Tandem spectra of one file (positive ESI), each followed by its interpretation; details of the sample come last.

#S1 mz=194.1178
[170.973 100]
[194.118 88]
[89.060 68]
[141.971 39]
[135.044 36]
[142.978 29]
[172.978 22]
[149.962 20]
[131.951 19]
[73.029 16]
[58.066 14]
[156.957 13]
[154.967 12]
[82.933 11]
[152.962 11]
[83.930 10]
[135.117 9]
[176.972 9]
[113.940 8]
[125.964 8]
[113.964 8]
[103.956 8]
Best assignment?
Ion formula probably C11H16NO2+. This scan alone may not settle the call. Much of the strong signal is not assigned to this ion. RT = 9 s

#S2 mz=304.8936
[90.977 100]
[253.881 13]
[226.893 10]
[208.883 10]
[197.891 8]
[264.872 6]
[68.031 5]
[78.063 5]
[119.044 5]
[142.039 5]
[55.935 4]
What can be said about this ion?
Reads as inorganic or metal-containing ion. (p = 0.80). RT = 10 s

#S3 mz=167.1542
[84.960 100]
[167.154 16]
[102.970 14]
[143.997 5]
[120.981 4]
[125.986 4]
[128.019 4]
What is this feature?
The ion is C10H19N2+. Another ion of the same compound would help confirm this. Much of the strong signal is not assigned to this ion. RT = 10 s

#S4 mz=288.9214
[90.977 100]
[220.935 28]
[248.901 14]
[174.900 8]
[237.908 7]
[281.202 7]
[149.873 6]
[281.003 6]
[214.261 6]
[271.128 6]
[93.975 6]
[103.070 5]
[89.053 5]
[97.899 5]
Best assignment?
Reads as inorganic or metal-containing ion. (p = 0.80). RT = 10 s

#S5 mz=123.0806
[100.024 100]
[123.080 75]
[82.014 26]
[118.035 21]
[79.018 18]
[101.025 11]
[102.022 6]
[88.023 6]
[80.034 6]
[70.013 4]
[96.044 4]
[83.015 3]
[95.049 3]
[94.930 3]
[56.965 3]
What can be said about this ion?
Ion formula probably C8H11O+. This scan alone may not settle the call. Much of the strong signal is not assigned to this ion. RT = 13 s

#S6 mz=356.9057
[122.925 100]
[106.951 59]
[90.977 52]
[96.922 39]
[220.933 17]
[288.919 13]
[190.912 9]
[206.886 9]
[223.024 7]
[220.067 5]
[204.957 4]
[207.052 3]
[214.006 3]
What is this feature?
Reads as inorganic or metal-containing ion. (p = 0.80). RT = 14 s

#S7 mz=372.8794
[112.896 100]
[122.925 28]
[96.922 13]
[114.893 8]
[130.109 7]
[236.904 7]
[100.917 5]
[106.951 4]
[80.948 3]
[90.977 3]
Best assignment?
Reads as inorganic or metal-containing ion. (p = 0.80). RT = 14 s

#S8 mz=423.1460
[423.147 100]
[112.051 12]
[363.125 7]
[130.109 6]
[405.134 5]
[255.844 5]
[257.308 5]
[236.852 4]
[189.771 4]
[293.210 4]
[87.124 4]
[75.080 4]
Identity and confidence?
Ion formula probably C15H28NaO12+. This scan alone may not settle the call. RT = 19 s

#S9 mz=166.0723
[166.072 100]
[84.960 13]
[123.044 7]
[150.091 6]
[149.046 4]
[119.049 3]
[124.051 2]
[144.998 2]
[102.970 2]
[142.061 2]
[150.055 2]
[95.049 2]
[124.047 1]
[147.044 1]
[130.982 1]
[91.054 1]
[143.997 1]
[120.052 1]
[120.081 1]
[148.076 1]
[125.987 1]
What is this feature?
Ion C6H8N5O+, likely [M+H]+ of C6H7N5O; structure open. RT = 20 s

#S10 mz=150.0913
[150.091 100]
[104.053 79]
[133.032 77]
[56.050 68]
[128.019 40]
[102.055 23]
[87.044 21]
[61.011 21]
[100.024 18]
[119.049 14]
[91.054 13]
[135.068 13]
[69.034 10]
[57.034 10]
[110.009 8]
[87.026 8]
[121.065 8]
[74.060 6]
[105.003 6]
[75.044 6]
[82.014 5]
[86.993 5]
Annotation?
Ion formula probably C9H12NO+. This scan alone may not settle the call. Much of the strong signal is not assigned to this ion. RT = 20 s

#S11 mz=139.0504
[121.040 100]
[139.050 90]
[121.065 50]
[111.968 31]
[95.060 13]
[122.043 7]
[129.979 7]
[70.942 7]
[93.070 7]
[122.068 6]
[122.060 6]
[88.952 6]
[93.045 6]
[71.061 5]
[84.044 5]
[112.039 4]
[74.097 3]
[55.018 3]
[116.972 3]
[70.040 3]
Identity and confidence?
Ion C6H7N2O2+, likely [M+H]+ of C6H6N2O2; structure open. This scan alone may not settle the call. (p = 0.92). RT = 20 s.
Assigned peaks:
- m/z 84.044 C4H6NO+
- m/z 93.045 C5H5N2+
- m/z 95.060 C5H7N2+
- m/z 121.040 C6H5N2O+
- m/z 139.050 precursor
Possible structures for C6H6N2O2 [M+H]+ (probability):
- Urocanic acid, O=C(O)C=Cc1cnc[nH]1: 0.34
- 2-aminonicotinic acid, Nc1ncccc1C(=O)O: 0.12
- none of these: 0.54

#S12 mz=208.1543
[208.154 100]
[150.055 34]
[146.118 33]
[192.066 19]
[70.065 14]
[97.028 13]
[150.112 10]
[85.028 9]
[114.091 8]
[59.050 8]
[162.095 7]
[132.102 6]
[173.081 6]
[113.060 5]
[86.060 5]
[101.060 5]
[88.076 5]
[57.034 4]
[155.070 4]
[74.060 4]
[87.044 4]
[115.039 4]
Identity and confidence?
The ion is C9H22NO4+. This scan alone may not settle the call. (p = 0.97). RT = 21 s.
Assigned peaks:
- m/z 57.034 C3H5O+
- m/z 59.050 C3H7O+
- m/z 70.065 C4H8N+
- m/z 74.060 C3H8NO+
- m/z 85.028 C4H5O2+
- m/z 86.060 C4H8NO+
- m/z 87.044 C4H7O2+
- m/z 88.076 C4H10NO+
- m/z 97.028 C5H5O2+
- m/z 101.060 C5H9O2+
- m/z 113.060 C6H9O2+
- m/z 114.091 C6H12NO+
- m/z 132.102 C6H14NO2+
- m/z 146.118 C7H16NO2+
- m/z 150.112 C6H16NO3+
- m/z 208.154 precursor

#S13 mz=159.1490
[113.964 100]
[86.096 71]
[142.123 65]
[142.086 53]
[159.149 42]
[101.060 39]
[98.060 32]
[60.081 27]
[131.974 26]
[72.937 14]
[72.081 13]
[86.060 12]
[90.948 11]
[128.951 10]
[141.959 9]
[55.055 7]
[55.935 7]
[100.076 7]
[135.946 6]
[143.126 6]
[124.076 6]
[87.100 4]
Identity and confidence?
C8H18N2O, seen as [M+H]+; assigned to C3:0 Cadaverine, CCC(=O)NCCCCCN. Much of the strong signal is not assigned to this ion. RT = 22 s

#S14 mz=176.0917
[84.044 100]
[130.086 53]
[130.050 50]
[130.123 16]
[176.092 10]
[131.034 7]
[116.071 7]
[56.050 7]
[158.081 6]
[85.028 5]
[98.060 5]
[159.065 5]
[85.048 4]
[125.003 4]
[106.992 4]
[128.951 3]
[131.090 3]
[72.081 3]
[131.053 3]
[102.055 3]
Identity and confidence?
Likely Poly(gamma-ethyl L-glutamate), CCOC(=O)CCC(N)C(=O)O (C7H13NO4, [M+H]+). (p = 0.74). RT = 22 s.
Assigned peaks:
- m/z 56.050 C3H6N+
- m/z 84.044 C4H6NO+
- m/z 85.028 C4H5O2+
- m/z 98.060 C5H8NO+
- m/z 116.071 C5H10NO2+
- m/z 130.050 C5H8NO3+
- m/z 130.086 C6H12NO2+
- m/z 131.034 C5H7O4+
- m/z 158.081 C7H12NO3+
- m/z 159.065 C7H11O4+
- m/z 176.092 precursor
Possible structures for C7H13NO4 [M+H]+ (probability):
- Poly(gamma-ethyl L-glutamate), CCOC(=O)CCC(N)C(=O)O: 0.74
- none of these: 0.26

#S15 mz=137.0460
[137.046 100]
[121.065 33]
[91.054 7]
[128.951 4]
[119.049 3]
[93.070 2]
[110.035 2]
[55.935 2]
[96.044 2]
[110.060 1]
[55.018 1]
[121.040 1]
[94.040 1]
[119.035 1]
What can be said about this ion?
The ion is C5H5N4O+. RT = 22 s

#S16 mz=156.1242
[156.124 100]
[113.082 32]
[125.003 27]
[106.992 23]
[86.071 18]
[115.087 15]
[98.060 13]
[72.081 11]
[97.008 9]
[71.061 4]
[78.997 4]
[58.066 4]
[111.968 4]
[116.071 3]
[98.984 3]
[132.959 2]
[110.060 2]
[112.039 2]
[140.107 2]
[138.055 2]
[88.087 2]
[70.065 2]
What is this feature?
Fragments with one fitting formula: 140.107 C8H14NO+, 115.087 C5H11N2O+, 113.082 C4H9N4+, 98.060 C5H8NO+, 88.087 C3H10N3+, 86.071 C3H8N3+, 71.061 C3H7N2+. RT = 22 s

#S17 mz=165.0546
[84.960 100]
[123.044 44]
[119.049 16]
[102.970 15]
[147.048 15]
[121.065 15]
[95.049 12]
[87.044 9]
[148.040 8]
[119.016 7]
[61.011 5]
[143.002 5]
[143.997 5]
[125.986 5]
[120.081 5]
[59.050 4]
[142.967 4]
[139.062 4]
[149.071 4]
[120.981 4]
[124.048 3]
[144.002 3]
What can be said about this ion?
The ion is C9H9O3+. Much of the strong signal is not assigned to this ion. RT = 23 s

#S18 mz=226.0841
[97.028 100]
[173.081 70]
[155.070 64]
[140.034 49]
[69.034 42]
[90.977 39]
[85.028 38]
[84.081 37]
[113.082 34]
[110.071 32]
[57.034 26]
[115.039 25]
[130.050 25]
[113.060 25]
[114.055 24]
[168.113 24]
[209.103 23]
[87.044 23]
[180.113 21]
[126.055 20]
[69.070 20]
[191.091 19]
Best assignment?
Fragments with one fitting formula: 173.081 C8H13O4+, 155.070 C8H11O3+, 140.034 C6H6NO3+, 130.050 C5H8NO3+, 126.055 C6H8NO2+, 115.039 C5H7O3+, 114.055 C5H8NO2+, 113.082 C4H9N4+, 113.060 C6H9O2+, 110.071 C5H8N3+, 97.028 C5H5O2+, 87.044 C4H7O2+, 85.028 C4H5O2+, 84.081 C5H10N+, 69.070 C5H9+, 69.034 C4H5O+, 57.034 C3H5O+. RT = 23 s

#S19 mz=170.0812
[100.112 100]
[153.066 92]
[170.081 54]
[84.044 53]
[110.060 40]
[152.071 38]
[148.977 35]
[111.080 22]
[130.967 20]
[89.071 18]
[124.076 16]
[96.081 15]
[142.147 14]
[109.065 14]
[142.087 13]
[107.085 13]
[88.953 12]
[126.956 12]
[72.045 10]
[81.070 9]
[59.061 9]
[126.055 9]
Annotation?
The ion is C8H12NO3+. RT = 24 s

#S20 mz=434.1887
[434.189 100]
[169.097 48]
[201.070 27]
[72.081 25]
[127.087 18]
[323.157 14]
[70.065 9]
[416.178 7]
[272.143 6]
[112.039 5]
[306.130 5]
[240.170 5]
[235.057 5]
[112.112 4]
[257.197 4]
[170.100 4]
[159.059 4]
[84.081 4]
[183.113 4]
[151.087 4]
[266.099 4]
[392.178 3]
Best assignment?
Ion C17H32N5O4S2+, likely [M+H]+ of C17H31N5O4S2; structure open. (p = 0.87). RT = 24 s.
Assigned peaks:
- m/z 70.065 C4H8N+
- m/z 72.081 C4H10N+
- m/z 84.081 C5H10N+
- m/z 112.039 C5H6NO2+
- m/z 112.112 C7H14N+
- m/z 127.087 C6H11N2O+
- m/z 151.087 C8H11N2O+
- m/z 159.059 C6H11N2OS+
- m/z 169.097 C8H13N2O2+
- m/z 183.113 C9H15N2O2+
- m/z 240.170 C12H22N3O2+
- m/z 257.197 C12H25N4O2+
- m/z 266.099 C9H20N3O2S2+
- m/z 272.143 C12H22N3O2S+
- m/z 306.130 C12H24N3O2S2+
- m/z 323.157 C12H27N4O2S2+
- m/z 392.178 C15H30N5O3S2+
- m/z 416.178 C17H30N5O3S2+
- m/z 434.189 precursor

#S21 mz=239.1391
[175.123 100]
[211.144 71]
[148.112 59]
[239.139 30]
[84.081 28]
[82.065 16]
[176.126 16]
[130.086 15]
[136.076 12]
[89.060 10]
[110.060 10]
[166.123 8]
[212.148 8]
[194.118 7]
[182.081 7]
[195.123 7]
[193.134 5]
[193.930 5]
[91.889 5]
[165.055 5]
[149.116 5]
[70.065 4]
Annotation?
Ion formula probably C12H19N2O3+. (p = 0.82). RT = 25 s.
Assigned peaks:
- m/z 70.065 C4H8N+
- m/z 82.065 C5H8N+
- m/z 84.081 C5H10N+
- m/z 110.060 C6H8NO+
- m/z 130.086 C6H12NO2+
- m/z 136.076 C8H10NO+
- m/z 148.112 C10H14N+
- m/z 165.055 C9H9O3+
- m/z 166.123 C10H16NO+
- m/z 175.123 C11H15N2+
- m/z 182.081 C9H12NO3+
- m/z 193.134 C11H17N2O+
- m/z 194.118 C11H16NO2+
- m/z 211.144 C11H19N2O2+
- m/z 239.139 precursor
Possible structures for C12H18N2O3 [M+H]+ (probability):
- 2-amino-6-(2-formyl-5-methylpyrrol-1-yl)hexanoic acid, Cc1ccc(C=O)n1CCCCC(N)C(=O)O (in silico): 0.19
- none of these: 0.81

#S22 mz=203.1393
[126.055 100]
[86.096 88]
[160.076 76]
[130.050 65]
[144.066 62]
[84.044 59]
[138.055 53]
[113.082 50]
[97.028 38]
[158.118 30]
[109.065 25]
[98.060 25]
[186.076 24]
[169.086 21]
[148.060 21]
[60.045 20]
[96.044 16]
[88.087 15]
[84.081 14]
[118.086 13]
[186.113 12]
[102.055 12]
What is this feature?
Ion formula probably C9H19N2O3+. (p = 0.79). RT = 26 s.
Assigned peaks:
- m/z 60.045 C2H6NO+
- m/z 84.044 C4H6NO+
- m/z 84.081 C5H10N+
- m/z 86.096 C5H12N+
- m/z 96.044 C5H6NO+
- m/z 97.028 C5H5O2+
- m/z 98.060 C5H8NO+
- m/z 102.055 C4H8NO2+
- m/z 109.065 C7H9O+
- m/z 118.086 C5H12NO2+
- m/z 126.055 C6H8NO2+
- m/z 130.050 C5H8NO3+
- m/z 144.066 C6H10NO3+
- m/z 158.118 C8H16NO2+
- m/z 186.113 C9H16NO3+

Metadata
Organism: Homo sapiens
Acquired on: Q Exactive
Method: positive mode, Q Exactive
Clinical group: schizophrenia
Material: stool
Data set: Schizophrenia and aging study
Tags: Metabolomics, Stool, LC/MS
MassIVE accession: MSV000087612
